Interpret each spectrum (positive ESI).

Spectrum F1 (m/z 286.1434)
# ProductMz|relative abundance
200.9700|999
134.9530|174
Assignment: Composition C17H20NO3+; not identified further. A better scan would help confirm this. Some main peaks are unassigned, so the spectrum may be mixed. Observed at 10.5 min.

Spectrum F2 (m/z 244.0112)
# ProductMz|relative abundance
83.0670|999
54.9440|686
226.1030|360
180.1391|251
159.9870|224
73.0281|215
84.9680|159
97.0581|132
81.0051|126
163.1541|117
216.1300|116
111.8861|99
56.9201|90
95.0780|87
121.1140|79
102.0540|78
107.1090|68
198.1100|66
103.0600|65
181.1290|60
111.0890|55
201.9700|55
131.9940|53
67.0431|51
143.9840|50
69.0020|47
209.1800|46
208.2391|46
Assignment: No formula scored well. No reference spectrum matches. Observed at 10.5 min.

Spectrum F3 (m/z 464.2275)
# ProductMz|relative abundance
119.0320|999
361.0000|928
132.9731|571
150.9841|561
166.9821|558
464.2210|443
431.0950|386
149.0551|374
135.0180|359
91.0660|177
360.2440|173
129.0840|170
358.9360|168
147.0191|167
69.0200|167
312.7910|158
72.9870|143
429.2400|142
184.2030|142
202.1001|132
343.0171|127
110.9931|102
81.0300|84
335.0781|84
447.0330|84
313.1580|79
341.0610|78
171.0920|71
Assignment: Best ion formula, uncertain: C24H34NO8+. A better scan would help confirm this. Some main peaks are unassigned, so the spectrum may be mixed. Observed at 10.5 min.

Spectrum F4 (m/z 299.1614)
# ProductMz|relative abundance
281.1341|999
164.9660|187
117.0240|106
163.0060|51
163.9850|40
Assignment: Best ion formula, uncertain: C17H24NaO3+. This ion alone may not settle the call. Some main peaks are unassigned, so the spectrum may be mixed. Observed at 10.5 min.

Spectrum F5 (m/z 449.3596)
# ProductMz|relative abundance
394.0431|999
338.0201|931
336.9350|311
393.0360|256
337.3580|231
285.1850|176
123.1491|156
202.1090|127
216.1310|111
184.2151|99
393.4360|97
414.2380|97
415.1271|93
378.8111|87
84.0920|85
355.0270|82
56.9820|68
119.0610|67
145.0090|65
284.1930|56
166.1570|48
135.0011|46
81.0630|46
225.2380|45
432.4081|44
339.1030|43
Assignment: Best ion formula, uncertain: C26H50NaO4+. This ion alone may not settle the call. Some main peaks are unassigned, so the spectrum may be mixed. Observed at 10.5 min.

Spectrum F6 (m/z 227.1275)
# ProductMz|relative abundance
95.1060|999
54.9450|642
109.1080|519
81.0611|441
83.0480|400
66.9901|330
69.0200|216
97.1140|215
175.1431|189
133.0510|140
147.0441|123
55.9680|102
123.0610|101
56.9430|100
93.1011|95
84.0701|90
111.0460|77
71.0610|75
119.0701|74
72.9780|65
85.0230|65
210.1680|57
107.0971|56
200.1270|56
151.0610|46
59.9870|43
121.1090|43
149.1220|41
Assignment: Composition C12H19O4+; not identified further. A better scan would help confirm this. Some main peaks are unassigned, so the spectrum may be mixed. Observed at 10.5 min.

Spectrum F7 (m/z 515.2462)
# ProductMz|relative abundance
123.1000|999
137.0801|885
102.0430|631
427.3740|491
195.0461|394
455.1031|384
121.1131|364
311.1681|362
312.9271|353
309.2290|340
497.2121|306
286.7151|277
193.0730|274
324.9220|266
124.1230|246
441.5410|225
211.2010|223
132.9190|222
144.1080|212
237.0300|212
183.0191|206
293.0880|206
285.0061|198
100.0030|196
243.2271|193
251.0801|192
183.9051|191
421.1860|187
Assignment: No formula scored well. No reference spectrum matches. Observed at 10.5 min.

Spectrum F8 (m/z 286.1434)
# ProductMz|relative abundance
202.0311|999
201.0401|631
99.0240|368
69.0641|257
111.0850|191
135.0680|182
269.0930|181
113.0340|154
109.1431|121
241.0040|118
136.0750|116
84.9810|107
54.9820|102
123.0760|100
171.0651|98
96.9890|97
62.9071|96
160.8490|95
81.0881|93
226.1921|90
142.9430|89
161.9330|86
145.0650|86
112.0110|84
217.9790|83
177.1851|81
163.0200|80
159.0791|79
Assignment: Best ion formula, uncertain: C17H20NO3+. Some main peaks are unassigned, so the spectrum may be mixed. Observed at 10.5 min.

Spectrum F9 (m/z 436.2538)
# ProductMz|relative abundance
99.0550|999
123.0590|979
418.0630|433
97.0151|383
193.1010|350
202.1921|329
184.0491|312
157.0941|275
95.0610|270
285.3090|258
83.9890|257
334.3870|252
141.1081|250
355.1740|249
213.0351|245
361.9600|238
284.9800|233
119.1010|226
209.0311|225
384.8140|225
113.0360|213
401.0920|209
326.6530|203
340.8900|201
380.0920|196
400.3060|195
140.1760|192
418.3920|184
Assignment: No formula scored well. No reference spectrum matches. Observed at 10.5 min.

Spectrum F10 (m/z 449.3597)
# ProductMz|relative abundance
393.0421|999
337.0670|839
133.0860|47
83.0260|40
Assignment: Composition C26H50NaO4+; not identified further. This ion alone may not settle the call. Observed at 10.5 min.

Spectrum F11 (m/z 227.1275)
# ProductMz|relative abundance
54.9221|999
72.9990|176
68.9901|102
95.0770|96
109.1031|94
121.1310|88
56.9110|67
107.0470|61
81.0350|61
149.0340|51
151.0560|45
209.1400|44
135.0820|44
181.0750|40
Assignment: Composition C12H19O4+; not identified further. A better scan would help confirm this. Some main peaks are unassigned, so the spectrum may be mixed. Observed at 10.5 min.

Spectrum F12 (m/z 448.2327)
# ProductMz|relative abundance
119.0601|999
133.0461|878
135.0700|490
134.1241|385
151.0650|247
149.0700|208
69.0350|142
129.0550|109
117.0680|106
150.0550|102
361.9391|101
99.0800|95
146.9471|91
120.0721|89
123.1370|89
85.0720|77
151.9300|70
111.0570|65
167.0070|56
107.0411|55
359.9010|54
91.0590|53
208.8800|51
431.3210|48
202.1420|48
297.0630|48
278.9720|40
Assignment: No formula scored well. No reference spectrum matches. Observed at 10.5 min.

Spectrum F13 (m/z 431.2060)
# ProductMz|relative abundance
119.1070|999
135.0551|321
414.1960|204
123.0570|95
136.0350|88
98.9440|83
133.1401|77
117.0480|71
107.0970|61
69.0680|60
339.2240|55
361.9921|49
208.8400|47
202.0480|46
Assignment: Composition C24H31O7+; not identified further. A better scan would help confirm this. (p = 0.96). Observed at 10.5 min.
Fragment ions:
119.1070: C6H15O2+

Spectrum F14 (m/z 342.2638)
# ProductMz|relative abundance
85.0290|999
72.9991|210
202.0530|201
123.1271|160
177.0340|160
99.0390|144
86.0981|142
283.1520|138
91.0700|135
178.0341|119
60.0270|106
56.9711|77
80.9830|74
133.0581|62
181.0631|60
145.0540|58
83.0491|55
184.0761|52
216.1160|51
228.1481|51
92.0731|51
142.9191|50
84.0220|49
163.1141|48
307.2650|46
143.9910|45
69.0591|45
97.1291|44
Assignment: Best ion formula, uncertain: C19H36NO4+. Observed at 10.5 min.

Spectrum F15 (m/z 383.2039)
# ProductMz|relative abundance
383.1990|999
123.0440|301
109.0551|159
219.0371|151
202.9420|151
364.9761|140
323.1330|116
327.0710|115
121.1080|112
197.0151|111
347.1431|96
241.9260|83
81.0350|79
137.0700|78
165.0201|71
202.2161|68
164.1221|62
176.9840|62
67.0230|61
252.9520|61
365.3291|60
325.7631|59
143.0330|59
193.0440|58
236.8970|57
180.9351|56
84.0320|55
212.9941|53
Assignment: No formula scored well. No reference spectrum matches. Observed at 10.5 min.

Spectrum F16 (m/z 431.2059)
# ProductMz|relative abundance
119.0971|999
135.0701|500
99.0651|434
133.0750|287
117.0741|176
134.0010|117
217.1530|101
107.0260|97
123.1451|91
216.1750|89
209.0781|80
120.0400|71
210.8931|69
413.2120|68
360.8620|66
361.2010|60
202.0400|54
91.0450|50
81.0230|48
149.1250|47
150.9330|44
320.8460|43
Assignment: Composition C24H31O7+; not identified further. A better scan would help confirm this. Some main peaks are unassigned, so the spectrum may be mixed. Observed at 10.5 min.

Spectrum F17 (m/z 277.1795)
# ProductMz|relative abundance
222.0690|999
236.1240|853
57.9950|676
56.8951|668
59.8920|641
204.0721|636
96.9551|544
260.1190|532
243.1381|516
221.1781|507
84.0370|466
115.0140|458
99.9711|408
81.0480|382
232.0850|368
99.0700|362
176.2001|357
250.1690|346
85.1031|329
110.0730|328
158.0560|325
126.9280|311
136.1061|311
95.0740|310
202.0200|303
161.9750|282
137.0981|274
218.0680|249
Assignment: Best ion formula, uncertain: C17H25O3+. A better scan would help confirm this. Some main peaks are unassigned, so the spectrum may be mixed. Observed at 10.5 min.

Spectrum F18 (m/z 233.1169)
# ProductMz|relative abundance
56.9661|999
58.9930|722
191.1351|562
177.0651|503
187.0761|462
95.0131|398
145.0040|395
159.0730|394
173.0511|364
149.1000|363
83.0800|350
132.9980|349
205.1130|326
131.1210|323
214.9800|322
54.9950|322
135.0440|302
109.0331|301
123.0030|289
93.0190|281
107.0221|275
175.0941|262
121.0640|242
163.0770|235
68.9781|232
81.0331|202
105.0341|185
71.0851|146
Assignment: No formula scored well. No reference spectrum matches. Observed at 10.5 min.

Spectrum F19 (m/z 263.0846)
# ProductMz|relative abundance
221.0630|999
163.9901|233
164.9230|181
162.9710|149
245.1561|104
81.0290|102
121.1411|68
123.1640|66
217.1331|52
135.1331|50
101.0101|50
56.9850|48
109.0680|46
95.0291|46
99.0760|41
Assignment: Tentative formulas, best first: C13H15N2O2S+ (17% of fragment height). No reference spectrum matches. Observed at 10.5 min.

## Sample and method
Organism: Homo sapiens
Instrument: Orbitrap Eclipse
Preparation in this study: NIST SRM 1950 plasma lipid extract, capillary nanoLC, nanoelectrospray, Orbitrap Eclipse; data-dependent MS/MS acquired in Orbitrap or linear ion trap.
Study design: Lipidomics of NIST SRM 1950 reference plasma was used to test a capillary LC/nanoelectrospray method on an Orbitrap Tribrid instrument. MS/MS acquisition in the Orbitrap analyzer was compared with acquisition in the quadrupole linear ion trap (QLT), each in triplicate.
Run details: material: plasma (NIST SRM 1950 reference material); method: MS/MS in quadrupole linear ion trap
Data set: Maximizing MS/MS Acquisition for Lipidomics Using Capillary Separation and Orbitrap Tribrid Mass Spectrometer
Keywords: lipidomics, nanoLC, tribrid instrument
